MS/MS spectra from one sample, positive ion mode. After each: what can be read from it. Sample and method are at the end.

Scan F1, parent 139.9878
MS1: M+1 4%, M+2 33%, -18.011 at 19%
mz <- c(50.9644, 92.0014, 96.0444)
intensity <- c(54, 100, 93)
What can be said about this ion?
Likely inorganic or metal-containing ion. This scan alone may not settle the call. (p = 0.78). It comes off at 1444 s. Energy setting: 53.

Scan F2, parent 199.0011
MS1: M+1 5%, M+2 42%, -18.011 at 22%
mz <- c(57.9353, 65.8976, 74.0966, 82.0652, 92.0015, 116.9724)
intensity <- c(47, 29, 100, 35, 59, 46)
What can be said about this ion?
Likely inorganic or metal-containing ion. This scan alone may not settle the call. (p = 0.78). It comes off at 1444 s. Energy setting: 53.

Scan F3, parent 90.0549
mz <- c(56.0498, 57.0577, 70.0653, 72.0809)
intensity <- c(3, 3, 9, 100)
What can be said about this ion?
Composition C3H8NO2+; not identified further. Much of the strong signal is not assigned to this ion. The spectrum may be mixed. It comes off at 1446 s. Energy setting: 53.

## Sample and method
MS platform: Thermo Q Exactive Orbitrap
Run details: run type: pooled QC; sample source: Quality Control; treatment group: Quality Control; material: Duodenum
Data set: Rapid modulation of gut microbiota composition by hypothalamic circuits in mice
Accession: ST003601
